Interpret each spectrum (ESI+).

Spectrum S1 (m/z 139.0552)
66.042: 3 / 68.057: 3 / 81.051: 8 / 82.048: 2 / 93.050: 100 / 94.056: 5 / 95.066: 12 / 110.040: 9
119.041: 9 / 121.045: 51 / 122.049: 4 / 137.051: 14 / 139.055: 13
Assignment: Precursor loses H2O to 121.045, CO2 to 95.066, CH2O2 to 93.050. No confident formula. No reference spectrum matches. Elutes at 0.4 min.

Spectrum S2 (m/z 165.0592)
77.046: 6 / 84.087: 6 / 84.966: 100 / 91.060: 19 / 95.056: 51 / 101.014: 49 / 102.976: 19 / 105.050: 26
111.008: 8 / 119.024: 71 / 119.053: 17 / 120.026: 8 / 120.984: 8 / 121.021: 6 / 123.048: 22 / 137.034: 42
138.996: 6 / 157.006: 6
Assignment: Likely inorganic or metal-containing ion. A better scan would help confirm this. Elutes at 0.4 min.

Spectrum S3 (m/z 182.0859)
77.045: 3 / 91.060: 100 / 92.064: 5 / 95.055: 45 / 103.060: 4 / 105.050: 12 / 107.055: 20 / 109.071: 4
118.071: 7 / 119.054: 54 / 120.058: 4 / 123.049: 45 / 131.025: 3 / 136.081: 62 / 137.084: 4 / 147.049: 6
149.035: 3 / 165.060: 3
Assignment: Precursor loses CH2O2 to 136.081, C2H5NO2 to 107.055. No confident formula. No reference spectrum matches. Elutes at 0.4 min.

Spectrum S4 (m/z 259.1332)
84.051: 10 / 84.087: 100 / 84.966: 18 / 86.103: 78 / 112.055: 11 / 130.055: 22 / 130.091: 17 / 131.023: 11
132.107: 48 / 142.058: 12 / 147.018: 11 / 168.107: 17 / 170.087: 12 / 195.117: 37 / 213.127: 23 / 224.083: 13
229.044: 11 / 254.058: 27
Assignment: Precursor loses CH2O2 to 213.127, CH2O2 + H2O to 195.117, C5H7NO3 to 130.091. No confident formula. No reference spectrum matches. Elutes at 0.5 min.

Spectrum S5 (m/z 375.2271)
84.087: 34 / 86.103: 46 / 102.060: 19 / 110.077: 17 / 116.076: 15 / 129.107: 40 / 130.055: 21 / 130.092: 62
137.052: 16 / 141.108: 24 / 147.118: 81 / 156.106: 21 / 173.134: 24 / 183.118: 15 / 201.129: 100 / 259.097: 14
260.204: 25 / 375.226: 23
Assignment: Ion formula probably C16H31N4O6+. A better scan would help confirm this. Much of the strong signal is not assigned to this ion. Elutes at 0.6 min.

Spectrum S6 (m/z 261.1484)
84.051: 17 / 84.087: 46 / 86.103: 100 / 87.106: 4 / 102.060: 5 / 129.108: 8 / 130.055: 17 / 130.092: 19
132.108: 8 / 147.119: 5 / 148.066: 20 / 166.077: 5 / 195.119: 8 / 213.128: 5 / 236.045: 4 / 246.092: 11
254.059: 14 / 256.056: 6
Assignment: Ion formula probably C11H21N2O5+. A better scan would help confirm this. Much of the strong signal is not assigned to this ion. Elutes at 0.6 min.

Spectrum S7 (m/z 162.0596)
79.061: 11 / 89.044: 56 / 91.060: 9 / 95.054: 8 / 103.047: 7 / 104.055: 20 / 105.052: 19 / 106.071: 25 C4H12NS+
107.055: 33 C4H11OS+ / 116.055: 100 C5H10NS+ / 117.039: 7 C5H9OS+ / 117.061: 17 / 132.050: 8 / 133.057: 32 / 134.065: 69 C5H12NOS+ / 144.051: 43
159.036: 10 / 162.060: 47 precursor
Assignment: Ion C6H12NO2S+, likely [M+H]+ of C6H11NO2S; structure open. Elutes at 0.7 min.

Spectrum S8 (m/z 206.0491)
79.061: 7 / 84.087: 20 / 89.045: 12 / 91.061: 8 / 103.061: 10 / 104.055: 8 C4H10NS+ / 106.070: 14 C4H12NS+ / 107.054: 10 C4H11OS+
110.077: 7 / 116.055: 48 C5H10NS+ / 117.063: 8 / 120.086: 12 / 133.058: 9 / 134.065: 54 C5H12NOS+ / 144.050: 49 C6H10NOS+ / 146.062: 6
162.060: 100 C6H12NO2S+ / 182.984: 8
Assignment: Ion formula probably C7H12NO4S+. A better scan would help confirm this. Elutes at 0.7 min.

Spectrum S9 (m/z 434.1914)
127.092: 15 / 159.064: 6 / 169.102: 43 C13H13+ / 183.117: 6 C14H15+ / 201.074: 31 C13H13S+ / 235.061: 6 / 240.174: 7 / 257.202: 10
272.146: 8 / 289.173: 8 C12H25N4O2S+ / 306.133: 8 C12H24N3O2S2+ / 323.160: 17 C12H27N4O2S2+ / 374.172: 7 C15H28N5O2S2+ / 392.181: 19 C15H30N5O3S2+ / 393.183: 5 / 416.180: 12 C17H30N5O3S2+
417.167: 5 C17H29N4O4S2+ / 434.192: 100 precursor
Assignment: Ion C17H32N5O4S2+, likely [M+H]+ of C17H31N5O4S2; structure open. A better scan would help confirm this. Elutes at 0.8 min.

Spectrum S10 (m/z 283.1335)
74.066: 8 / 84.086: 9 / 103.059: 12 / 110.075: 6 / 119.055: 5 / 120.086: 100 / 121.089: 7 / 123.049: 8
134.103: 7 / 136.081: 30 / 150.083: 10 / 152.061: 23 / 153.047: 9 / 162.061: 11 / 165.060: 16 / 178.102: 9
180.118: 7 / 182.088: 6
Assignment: Formula candidates: C10H23N2O5S+, score 0.40. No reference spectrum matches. Elutes at 0.8 min.

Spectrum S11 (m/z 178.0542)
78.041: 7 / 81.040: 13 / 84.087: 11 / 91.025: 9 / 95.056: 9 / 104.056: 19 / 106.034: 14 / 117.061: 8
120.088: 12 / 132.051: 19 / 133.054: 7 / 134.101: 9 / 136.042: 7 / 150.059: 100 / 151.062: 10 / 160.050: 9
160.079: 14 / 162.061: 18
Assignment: The ion is C6H12NO3S+. A better scan would help confirm this. Elutes at 0.8 min.

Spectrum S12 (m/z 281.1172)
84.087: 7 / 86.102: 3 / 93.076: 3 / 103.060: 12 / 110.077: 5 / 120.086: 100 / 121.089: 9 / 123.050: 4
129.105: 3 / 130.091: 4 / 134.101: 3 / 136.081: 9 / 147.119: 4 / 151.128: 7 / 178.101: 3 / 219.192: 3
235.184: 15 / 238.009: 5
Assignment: Formula candidates: C10H21N2O5S+, score 0.11. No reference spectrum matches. Elutes at 0.9 min.

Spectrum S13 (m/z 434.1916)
112.045: 5 / 127.092: 17 / 159.064: 9 / 169.102: 47 C13H13+ / 183.117: 6 C14H15+ / 201.074: 33 C13H13S+ / 235.061: 6 / 240.174: 8
257.201: 10 / 272.147: 10 / 289.173: 7 C12H25N4O2S+ / 306.133: 9 C12H24N3O2S2+ / 323.161: 16 C12H27N4O2S2+ / 374.171: 7 C15H28N5O2S2+ / 392.181: 20 C15H30N5O3S2+ / 416.181: 9 C17H30N5O3S2+
417.169: 5 / 434.192: 100 precursor
Assignment: Ion C17H32N5O4S2+, likely [M+H]+ of C17H31N5O4S2; structure open. A better scan would help confirm this. Elutes at 0.9 min.

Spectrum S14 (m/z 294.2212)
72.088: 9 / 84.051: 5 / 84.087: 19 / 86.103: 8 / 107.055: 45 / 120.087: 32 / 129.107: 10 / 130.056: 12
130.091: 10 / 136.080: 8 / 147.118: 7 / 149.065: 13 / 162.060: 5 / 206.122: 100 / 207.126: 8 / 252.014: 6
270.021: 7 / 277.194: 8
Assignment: Ion formula probably C16H28N3O2+. Much of the strong signal is not assigned to this ion. Elutes at 0.9 min.

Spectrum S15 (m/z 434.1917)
127.092: 17 / 159.064: 9 / 169.102: 48 C13H13+ / 170.105: 5 / 183.118: 5 C14H15+ / 201.074: 35 C13H13S+ / 235.062: 7 / 240.175: 8
257.202: 10 / 272.147: 9 / 289.173: 9 C12H25N4O2S+ / 306.133: 10 C12H24N3O2S2+ / 323.160: 18 C12H27N4O2S2+ / 374.171: 8 C15H28N5O2S2+ / 392.181: 20 C15H30N5O3S2+ / 416.181: 10 C17H30N5O3S2+
417.171: 4 / 434.192: 100 precursor
Assignment: Ion C17H32N5O4S2+, likely [M+H]+ of C17H31N5O4S2; structure open. A better scan would help confirm this. Elutes at 0.9 min.

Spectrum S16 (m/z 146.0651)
77.045: 4 / 84.087: 4 / 90.053: 3 / 91.059: 33 C4H11S+ / 92.065: 4 / 95.056: 7 / 101.042: 4 C5H9S+ / 102.053: 3
103.061: 10 / 105.049: 13 / 107.054: 5 C4H11OS+ / 116.055: 10 / 117.063: 30 / 118.071: 22 C5H12NS+ / 128.055: 100 C6H10NS+ / 129.051: 29
130.047: 7 / 146.066: 45 precursor
Assignment: Ion C6H12NOS+, likely [M+H]+ of C6H11NOS; structure open. A better scan would help confirm this. Elutes at 1.2 min.

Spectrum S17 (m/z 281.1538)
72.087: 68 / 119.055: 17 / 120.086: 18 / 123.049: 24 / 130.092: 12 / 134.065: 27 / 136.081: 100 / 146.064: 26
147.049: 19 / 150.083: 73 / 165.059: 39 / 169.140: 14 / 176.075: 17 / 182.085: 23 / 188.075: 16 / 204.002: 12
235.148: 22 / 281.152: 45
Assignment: Ion formula probably C14H21N2O4+. Much of the strong signal is not assigned to this ion. Elutes at 1.2 min.

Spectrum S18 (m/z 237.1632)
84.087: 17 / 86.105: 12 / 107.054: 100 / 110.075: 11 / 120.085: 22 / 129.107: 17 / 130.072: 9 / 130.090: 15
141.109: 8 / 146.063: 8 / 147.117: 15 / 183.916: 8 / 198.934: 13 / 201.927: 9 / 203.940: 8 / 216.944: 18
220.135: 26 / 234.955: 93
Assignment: Ion formula probably C13H21N2O2+. This spectrum alone may not be enough to confirm it. Much of the strong signal is not assigned to this ion. Elutes at 1.4 min.

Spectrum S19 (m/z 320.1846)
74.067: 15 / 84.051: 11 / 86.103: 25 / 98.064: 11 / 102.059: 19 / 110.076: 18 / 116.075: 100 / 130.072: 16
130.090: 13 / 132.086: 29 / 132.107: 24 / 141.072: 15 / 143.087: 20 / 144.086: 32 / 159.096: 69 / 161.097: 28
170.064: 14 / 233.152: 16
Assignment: Ion formula probably C13H26N3O6+. A better scan would help confirm this. Much of the strong signal is not assigned to this ion. Elutes at 1.5 min.

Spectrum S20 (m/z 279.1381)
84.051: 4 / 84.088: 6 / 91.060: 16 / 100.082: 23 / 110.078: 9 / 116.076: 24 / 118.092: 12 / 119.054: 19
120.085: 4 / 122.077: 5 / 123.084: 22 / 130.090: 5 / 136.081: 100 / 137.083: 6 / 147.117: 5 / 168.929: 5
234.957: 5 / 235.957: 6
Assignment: Ion formula probably C14H19N2O4+. A better scan would help confirm this. Much of the strong signal is not assigned to this ion. Elutes at 1.6 min.

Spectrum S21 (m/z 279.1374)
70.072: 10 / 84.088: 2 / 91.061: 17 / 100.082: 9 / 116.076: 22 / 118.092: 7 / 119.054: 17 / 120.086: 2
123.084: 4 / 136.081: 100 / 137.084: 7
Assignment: Ion formula probably C14H19N2O4+. A better scan would help confirm this. Much of the strong signal is not assigned to this ion. Elutes at 1.7 min.

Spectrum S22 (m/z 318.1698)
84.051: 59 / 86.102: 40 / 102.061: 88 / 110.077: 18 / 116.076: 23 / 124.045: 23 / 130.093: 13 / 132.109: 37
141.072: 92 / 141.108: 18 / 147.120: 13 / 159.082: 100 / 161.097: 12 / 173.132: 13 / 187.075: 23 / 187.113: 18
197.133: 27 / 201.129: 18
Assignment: Ion formula probably C13H24N3O6+. A better scan would help confirm this. Much of the strong signal is not assigned to this ion. Elutes at 1.7 min.

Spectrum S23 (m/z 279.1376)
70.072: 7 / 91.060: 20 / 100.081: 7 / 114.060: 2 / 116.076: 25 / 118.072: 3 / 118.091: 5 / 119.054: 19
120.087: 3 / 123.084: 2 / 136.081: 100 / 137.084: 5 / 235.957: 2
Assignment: Ion formula probably C14H19N2O4+. A better scan would help confirm this. Much of the strong signal is not assigned to this ion. Elutes at 1.7 min.

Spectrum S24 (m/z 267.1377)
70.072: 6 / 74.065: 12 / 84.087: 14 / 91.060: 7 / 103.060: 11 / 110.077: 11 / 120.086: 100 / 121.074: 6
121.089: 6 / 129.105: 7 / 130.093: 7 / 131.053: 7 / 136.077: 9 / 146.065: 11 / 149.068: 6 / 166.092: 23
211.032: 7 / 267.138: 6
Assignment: Ion formula probably C13H19N2O4+. A better scan would help confirm this. Much of the strong signal is not assigned to this ion. Elutes at 1.8 min.

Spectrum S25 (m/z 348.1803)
84.050: 14 / 84.087: 10 / 86.103: 29 / 102.061: 19 / 105.071: 11 C8H9+ / 126.060: 86 / 129.071: 14 C10H9+ / 132.108: 31
144.070: 68 / 153.073: 15 / 154.055: 36 / 166.093: 12 / 171.081: 25 C12H11O+ / 172.081: 10 / 189.092: 100 C12H13O2+ / 197.131: 21 C10H17N2O2+
217.088: 12 C13H13O3+ / 243.137: 25 C11H19N2O4+
Assignment: Ion C14H26N3O7+, likely [M+H]+ of C14H25N3O7; structure open. A better scan would help confirm this. Elutes at 1.9 min.
Structure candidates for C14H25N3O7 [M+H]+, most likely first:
  0.10 Ser-Glu-Leu, CC(C)CC(NC(=O)C(CCC(=O)O)NC(=O)C(N)CO)C(=O)O
  0.08 Ser-Glu-Ile, CCC(C)C(NC(=O)C(CCC(=O)O)NC(=O)C(N)CO)C(=O)O
  0.82 something else

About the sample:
Organism or sample type: Mus musculus
Acquired on: impact
Study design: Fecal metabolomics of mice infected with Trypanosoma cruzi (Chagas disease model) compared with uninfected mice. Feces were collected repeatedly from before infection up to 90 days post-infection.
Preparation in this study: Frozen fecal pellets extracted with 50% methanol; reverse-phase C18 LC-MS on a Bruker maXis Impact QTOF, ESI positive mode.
Extract: 50% methanol
Health: healthy
Material: feces
Infection phase: post
Treatment: uninfected control
Latitude and longitude as deposited: 32.84 N, 117.26 W
Method: LC-MS C18 positive ESI, maXis Impact
Time: day 10 post-infection
Keywords: Chagas, fecal, Trypanosoma cruzi
